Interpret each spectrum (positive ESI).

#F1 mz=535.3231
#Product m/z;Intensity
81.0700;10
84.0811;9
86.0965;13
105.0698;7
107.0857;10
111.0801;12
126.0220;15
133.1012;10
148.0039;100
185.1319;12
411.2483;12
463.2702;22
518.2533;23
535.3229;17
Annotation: By mass alone: 133.1012 C10H13+, 107.0857 C8H11+, 105.0698 C8H9+, 86.0965 C5H12N+, 84.0811 C5H10N+, 81.0700 C6H9+. Retention time: 3.3 min.

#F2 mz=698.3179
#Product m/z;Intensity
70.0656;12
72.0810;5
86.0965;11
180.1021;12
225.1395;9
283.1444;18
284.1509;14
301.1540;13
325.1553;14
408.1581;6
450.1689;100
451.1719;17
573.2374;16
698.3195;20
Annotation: Fragment formulas: 180.1021 C10H14NO2+, 86.0965 C5H12N+, 70.0656 C4H8N+. Ion formula probably C35H48N5O8S+. Retention time: 3.2 min.
Ranked candidates for C35H47N5O8S [M+H]+: C=CC1=C(C)C(Cc2[nH]c(Cc3[nH]c(CC4NC(=O)C(CC)=C4C)c(C)c3CCC(=O)O)c(CCC(=O)NCCS(=O)(=O)O)c2C)NC1=O (in silico) 0.15 | something else 0.85

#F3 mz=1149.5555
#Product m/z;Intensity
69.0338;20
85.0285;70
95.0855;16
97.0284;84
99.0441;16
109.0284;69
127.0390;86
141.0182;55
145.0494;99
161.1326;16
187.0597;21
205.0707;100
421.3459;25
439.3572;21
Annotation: Fragments: 205.0707 C8H13O6+, 145.0494 C6H9O4+, 127.0390 C6H7O3+, 97.0284 C5H5O2+. Tentatively CC(=O)OC1CC(C)(C)CC2C3=CCC4C5(C)CCC(OC6OC(C(=O)O)C(O)C(OC7OCC(O)C(O)C7OC7OC(CO)C(O)C(O)C7O)C6OC6OC(CO)C(O)C(O)C6O)C(C)(C)C5CCC4(C)C3(C)CC(O)C12CO or a related isomer (C55H88O25, [M+H]+). Retention time: 3.2 min.

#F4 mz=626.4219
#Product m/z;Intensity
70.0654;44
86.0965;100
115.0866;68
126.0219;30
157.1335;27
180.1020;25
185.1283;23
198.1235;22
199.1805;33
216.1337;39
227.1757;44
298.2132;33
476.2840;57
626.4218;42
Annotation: Peaks explained: 476.2840 C19H38N7O7+, 115.0866 C5H11N2O+, 86.0965 C5H12N+. C30H56N7O7+; most likely C30H55N7O7 as [M+H]+. No structure assigned. Retention time: 3.3 min.

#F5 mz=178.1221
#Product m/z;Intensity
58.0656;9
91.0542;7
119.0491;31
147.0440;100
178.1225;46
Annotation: Assigned ions: 119.0491 C8H7O+, 91.0542 C7H7+, 58.0656 C3H8N+. C11H16NO+; most likely C11H16NO as [M]+. No structure assigned. Much of the strong signal is not assigned to this ion. Retention time: 3.3 min.

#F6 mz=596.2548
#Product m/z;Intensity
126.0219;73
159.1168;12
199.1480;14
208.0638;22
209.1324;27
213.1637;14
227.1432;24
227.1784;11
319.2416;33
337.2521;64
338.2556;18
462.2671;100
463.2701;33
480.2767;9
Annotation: Fragments: 337.2521 C24H33O+, 319.2416 C24H31+, 209.1324 C16H17+, 126.0219 C2H8NO3S+. Tentatively 3-Sulfocholyltaurine, CC(CCC(=O)NCCS(=O)(=O)O)C1CCC2C3C(O)CC4CC(OS(=O)(=O)O)CCC4(C)C3CC(O)C12C or a related isomer (C26H45NO10S2, [M+H]+). Likely class: Steroids and steroid derivatives. Retention time: 3.1 min.
Ranked candidates for C26H45NO10S2 [M+H]+: 3-Sulfocholyltaurine, CC(CCC(=O)NCCS(=O)(=O)O)C1CCC2C3C(O)CC4CC(OS(=O)(=O)O)CCC4(C)C3CC(O)C12C 0.40 | CC(CCC(=O)NCCS(=O)(=O)O)C1CCC2C3C(OS(=O)(=O)O)CC4CC(O)CCC4(C)C3CC(O)C12C 0.13 | CC(CCC(=O)NCCS(=O)(=O)O)C1CCC2C3C(OS(=O)(=O)O)C(O)C4CC(O)CCC4(C)C3CCC12C 0.06 | something else 0.41

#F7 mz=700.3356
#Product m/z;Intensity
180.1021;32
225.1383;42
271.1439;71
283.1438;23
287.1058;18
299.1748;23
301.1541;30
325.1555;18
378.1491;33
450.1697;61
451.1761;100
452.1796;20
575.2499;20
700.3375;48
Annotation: Unknown. Retention time: 3.2 min.

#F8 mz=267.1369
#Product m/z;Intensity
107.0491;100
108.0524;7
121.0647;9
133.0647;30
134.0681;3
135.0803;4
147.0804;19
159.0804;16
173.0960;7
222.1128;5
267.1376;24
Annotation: C18H19O2+; most likely C18H18O2 as [M+H]+. No structure assigned. Retention time: 3.1 min.
Ranked candidates for C18H18O2 [M+H]+: 4b,5,6,10b,11,12-hexahydrochrysene-2,8-diol, Oc1ccc2c(c1)CCC1c3ccc(O)cc3CCC21 0.08 | Oc1ccc2c(c1)CCC1(C2)Cc2ccc(O)cc2C1 0.05 | Oc1ccc2c(c1)CC1(CC2)Cc2ccc(O)cc2C1 0.04 | something else 0.83

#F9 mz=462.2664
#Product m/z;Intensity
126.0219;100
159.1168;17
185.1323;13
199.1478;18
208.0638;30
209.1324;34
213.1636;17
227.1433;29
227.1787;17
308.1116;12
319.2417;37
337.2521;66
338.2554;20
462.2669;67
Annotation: Assigned ions: 337.2521 C24H33O+, 126.0219 C2H8NO3S+. Ion formula probably C26H40NO4S+. Retention time: 3.1 min.

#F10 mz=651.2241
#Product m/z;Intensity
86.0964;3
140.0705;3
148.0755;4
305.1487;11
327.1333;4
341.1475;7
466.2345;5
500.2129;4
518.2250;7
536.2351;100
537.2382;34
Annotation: Ion formula probably C36H36NaO10+. Another ion of the same compound would help confirm this. Much of the strong signal is not assigned to this ion. Retention time: 3.1 min.

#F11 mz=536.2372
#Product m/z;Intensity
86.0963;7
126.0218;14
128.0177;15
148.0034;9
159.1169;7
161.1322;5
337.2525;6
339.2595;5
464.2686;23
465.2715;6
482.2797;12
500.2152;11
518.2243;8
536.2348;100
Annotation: Precursor loses H2O to 518.2243, 2 H2O to 500.2152. By mass alone: 161.1322 C12H17+, 159.1169 C12H15+, 86.0963 C5H12N+. Retention time: 3.1 min.

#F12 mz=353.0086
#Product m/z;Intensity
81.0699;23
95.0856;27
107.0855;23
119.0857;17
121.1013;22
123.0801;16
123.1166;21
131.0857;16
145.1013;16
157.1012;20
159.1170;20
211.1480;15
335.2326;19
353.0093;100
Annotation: By mass alone: 145.1013 C11H13+, 131.0857 C10H11+, 123.1166 C9H15+, 119.0857 C9H11+, 107.0855 C8H11+, 95.0856 C7H11+, 81.0699 C6H9+. Retention time: 3.4 min.

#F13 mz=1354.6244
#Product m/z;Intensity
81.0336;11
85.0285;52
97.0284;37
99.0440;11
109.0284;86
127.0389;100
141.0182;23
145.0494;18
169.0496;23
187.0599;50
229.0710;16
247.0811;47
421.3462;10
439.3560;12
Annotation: Ion formula probably C63H101O31+. The selected precursor is its M+1 isotope peak. Retention time: 3.3 min.

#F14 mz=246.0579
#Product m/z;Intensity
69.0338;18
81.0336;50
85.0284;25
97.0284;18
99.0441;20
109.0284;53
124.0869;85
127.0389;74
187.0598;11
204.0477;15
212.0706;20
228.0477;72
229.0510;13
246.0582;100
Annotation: C13H12NO2S+; most likely C13H11NO2S as [M+H]+. No structure assigned. Retention time: 3.3 min.

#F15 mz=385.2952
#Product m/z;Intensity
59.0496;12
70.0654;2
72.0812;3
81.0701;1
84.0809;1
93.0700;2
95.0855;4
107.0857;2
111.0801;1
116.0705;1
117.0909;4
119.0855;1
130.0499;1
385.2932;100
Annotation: Candidate ion formulas, none certain: C23H37N4O+ (89% of fragment height). By mass alone: 119.0855 C9H11+, 107.0857 C8H11+, 95.0855 C7H11+, 93.0700 C7H9+, 84.0809 C5H10N+, 72.0812 C4H10N+, 70.0654 C4H8N+, 59.0496 C3H7O+. Commonly read as 70.0654 (proline immonium), though other structures fit. Retention time: 3.3 min.

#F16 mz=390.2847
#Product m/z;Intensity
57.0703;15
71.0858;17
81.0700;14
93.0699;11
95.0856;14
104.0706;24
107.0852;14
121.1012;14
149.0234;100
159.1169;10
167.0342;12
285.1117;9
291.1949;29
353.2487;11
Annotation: Ion formula probably C20H40NO6+. A better scan would help confirm this. Retention time: 3.2 min.

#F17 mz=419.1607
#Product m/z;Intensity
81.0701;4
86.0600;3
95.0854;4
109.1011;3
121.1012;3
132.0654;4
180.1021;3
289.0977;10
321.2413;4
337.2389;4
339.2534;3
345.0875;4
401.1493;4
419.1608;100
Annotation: C19H28N2NaO5S+; most likely C19H28N2O5S as [M+Na]+. No structure assigned. Another ion of the same compound would help confirm this. Retention time: 3.3 min.

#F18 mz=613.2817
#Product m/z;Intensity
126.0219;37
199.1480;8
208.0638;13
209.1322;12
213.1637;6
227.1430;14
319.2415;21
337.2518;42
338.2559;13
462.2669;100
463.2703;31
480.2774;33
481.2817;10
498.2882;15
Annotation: Fragments: 498.2882 C23H48NO6S2+, 227.1430 C16H19O+, 208.0638 C7H14NO4S+, 126.0219 C2H8NO3S+. Tentatively 3-Sulfocholyltaurine, CC(CCC(=O)NCCS(=O)(=O)O)C1CCC2C3C(O)CC4CC(OS(=O)(=O)O)CCC4(C)C3CC(O)C12C or a related isomer (C26H45NO10S2, [M+NH4]+). Likely class: Steroids and steroid derivatives. Retention time: 3.4 min.
Ranked candidates for C26H45NO10S2 [M+NH4]+: 3-Sulfocholyltaurine, CC(CCC(=O)NCCS(=O)(=O)O)C1CCC2C3C(O)CC4CC(OS(=O)(=O)O)CCC4(C)C3CC(O)C12C 0.28 | CC(CCC(=O)NCCS(=O)(=O)O)C1CCC2C3C(OS(=O)(=O)O)CC4CC(O)CCC4(C)C3CC(O)C12C 0.14 | CC(CCC(=O)NCCS(=O)(=O)O)C1CCC2C3C(O)CC4CC(O)CCC4(C)C3CC(OS(=O)(=O)O)C12C (in silico) 0.03 | something else 0.55

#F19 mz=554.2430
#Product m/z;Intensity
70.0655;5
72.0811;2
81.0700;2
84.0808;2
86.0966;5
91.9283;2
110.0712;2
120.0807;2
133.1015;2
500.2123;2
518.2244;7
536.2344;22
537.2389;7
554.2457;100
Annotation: Candidate ion formulas, none certain: C23H40NO14+ (92% of fragment height); C36H32N3O3+ (96% of fragment height). Top candidate: [M+H]+ of C23H39NO14. Assuming C23H40NO14+: fragment formulas: 536.2344 C23H38NO13+, 518.2244 C23H36NO12+, 86.0966 C5H12N+, 70.0655 C4H8N+. Precursor loses H2O to 536.2344, 2 H2O to 518.2244. Retention time: 3.2 min.

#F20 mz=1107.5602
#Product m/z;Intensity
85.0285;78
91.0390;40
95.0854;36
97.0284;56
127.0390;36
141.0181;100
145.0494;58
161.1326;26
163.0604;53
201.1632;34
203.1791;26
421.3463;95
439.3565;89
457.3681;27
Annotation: Main product ions: 421.3463 C30H45O+, 141.0181 C6H5O4+. Tentatively CC1(C)CC2C3=CCC4C5(C)CCC(OC6OC(C(=O)O)C(O)C(O)C6OC6OC(CO)C(O)C(O)C6OC6OC(CO)C(O)C(O)C6O)C(C)(CO)C5CCC4(C)C3(C)CCC2(C)C(OC2OCC(O)C(O)C2O)C1O or a related isomer (C53H86O24, [M+H]+). Likely class: Prenol lipids. Retention time: 3.3 min.
Ranked candidates for C53H86O24 [M+H]+: Soyasaponin A2, CC1(C)CC2C3=CCC4C5(C)CCC(OC6OC(C(=O)O)C(O)C(O)C6OC6OC(CO)C(O)C(O)C6O)C(C)(CO)C5CCC4(C)C3(C)CCC2(C)C(OC2OCC(O)C(OC3OC(CO)C(O)C(O)C3O)C2O)C1O 0.30 | CC1(C)CC2C3=CCC4C5(C)CCC(OC6OC(C(=O)O)C(O)C(O)C6OC6OC(CO)C(O)C(O)C6O)C(C)(CO)C5CCC4(C)C3(C)CCC2(C)C(OC2OCC(O)C(O)C2OC2OC(CO)C(O)C(O)C2O)C1O 0.12 | CC1(C)CC2C3=CCC4C5(C)CCC(OC6OC(C(=O)O)C(O)C(O)C6OC6OC(CO)C(O)C(O)C6OC6OC(CO)C(O)C(O)C6O)C(C)(CO)C5CCC4(C)C3(C)CCC2(C)C(OC2OCC(O)C(O)C2O)C1O 0.06 | CC1(C)CC(O)C2(CO)C(O)CC3(C)C(=CCC4C5(C)CCC(OC6OC(C(=O)O)C(O)C(OC7OCC(O)C(O)C7OC7OC(CO)C(O)C(O)C7O)C6OC6OC(CO)C(O)C(O)C6O)C(C)(C)C5CCC43C)C2C1 0.06 | something else 0.46

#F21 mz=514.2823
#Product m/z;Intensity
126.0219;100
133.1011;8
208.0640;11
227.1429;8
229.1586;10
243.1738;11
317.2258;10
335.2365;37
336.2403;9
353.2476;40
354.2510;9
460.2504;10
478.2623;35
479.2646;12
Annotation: Main product ions: 478.2623 C26H40NO5S+, 353.2476 C24H33O2+, 335.2365 C24H31O+, 126.0219 C2H8NO3S+. [M+H]+ of C26H43NO7S; best candidate, uncertain: 7-oxo-taurodeoxycholate, CC(CCC(=O)NCCS(=O)(=O)O)C1CCC2C3C(=O)CC4CC(O)CCC4(C)C3CC(O)C12C. Likely class: Steroids and steroid derivatives. Retention time: 3.3 min.
Ranked candidates for C26H43NO7S [M+H]+: 7-oxo-taurodeoxycholate, CC(CCC(=O)NCCS(=O)(=O)O)C1CCC2C3C(=O)CC4CC(O)CCC4(C)C3CC(O)C12C 0.52 | something else 0.48

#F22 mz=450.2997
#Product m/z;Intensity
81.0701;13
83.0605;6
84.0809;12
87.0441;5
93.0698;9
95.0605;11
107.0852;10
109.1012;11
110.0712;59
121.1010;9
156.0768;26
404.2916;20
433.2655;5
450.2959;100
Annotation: Fragment formulas: 404.2916 C23H38N3O3+, 156.0768 C6H10N3O2+, 110.0712 C5H8N3+. Ion formula probably C24H40N3O5+. Retention time: 3.3 min.

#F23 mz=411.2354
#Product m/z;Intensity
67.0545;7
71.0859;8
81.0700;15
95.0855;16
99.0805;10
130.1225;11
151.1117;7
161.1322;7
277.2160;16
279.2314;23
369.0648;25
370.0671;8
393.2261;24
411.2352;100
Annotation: Precursor loses H2O to 393.2261. By mass alone: 161.1322 C12H17+, 95.0855 C7H11+, 81.0700 C6H9+, 71.0859 C5H11+, 67.0545 C5H7+. Retention time: 3.3 min.

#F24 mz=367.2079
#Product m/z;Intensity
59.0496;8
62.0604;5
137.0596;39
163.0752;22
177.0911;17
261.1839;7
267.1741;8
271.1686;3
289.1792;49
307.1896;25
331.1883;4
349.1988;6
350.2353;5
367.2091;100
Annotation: Ion formula probably C20H31O6+. A better scan would help confirm this. Retention time: 3.3 min.

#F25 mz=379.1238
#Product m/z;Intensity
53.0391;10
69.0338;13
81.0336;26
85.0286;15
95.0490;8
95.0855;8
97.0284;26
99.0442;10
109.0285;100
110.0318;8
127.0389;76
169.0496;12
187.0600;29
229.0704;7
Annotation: Peaks explained: 187.0600 C8H11O5+, 127.0389 C6H7O3+, 109.0285 C6H5O2+, 97.0284 C5H5O2+, 85.0286 C4H5O2+, 81.0336 C5H5O+. C15H23O11+; most likely C15H22O11 as [M+H]+. No structure assigned. Retention time: 3.4 min.

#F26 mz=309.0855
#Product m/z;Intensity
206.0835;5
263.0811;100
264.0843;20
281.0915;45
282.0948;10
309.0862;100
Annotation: Peaks explained: 281.0915 C16H13N2O3+, 263.0811 C16H11N2O2+. Likely Flazin, O=C(O)c1cc2c([nH]c3ccccc32)c(-c2ccc(CO)o2)n1 (C17H12N2O4, [M+H]+). Retention time: 3.2 min.
Ranked candidates for C17H12N2O4 [M+H]+: Flazin, O=C(O)c1cc2c([nH]c3ccccc32)c(-c2ccc(CO)o2)n1 0.75 | something else 0.25

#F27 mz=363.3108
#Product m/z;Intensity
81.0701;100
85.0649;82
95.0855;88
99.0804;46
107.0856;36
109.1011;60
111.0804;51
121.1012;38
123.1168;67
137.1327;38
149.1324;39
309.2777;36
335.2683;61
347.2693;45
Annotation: Precursor loses 3 H2O to 309.2777. By mass alone: 149.1324 C11H17+, 137.1327 C10H17+, 123.1168 C9H15+, 109.1011 C8H13+, 107.0856 C8H11+, 95.0855 C7H11+, 81.0701 C6H9+. Retention time: 3.3 min.

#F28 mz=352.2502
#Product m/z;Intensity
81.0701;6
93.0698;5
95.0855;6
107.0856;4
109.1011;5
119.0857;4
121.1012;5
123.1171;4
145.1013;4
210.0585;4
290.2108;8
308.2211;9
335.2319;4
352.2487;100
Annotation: Assigned ions: 308.2211 C18H30NO3+, 290.2108 C18H28NO2+, 95.0855 C7H11+, 81.0701 C6H9+. Ion formula probably C20H34NO4+. Retention time: 3.3 min.

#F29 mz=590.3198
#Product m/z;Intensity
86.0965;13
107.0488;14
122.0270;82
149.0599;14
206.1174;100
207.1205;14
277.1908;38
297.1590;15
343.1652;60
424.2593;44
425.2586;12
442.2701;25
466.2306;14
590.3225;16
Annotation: By mass alone: 86.0965 C5H12N+. Retention time: 3.4 min.

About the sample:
Organism or sample type: Mus musculus
MS platform: Q Exactive
Study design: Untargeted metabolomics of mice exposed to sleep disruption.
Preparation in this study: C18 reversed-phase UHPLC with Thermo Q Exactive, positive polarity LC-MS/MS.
Sample metadata: treatment: sleep disruption (group not specified); strain: C57BL/6N; method: C18 reversed-phase UHPLC, positive mode, Q Exactive
Dataset: ONR MouseStudy
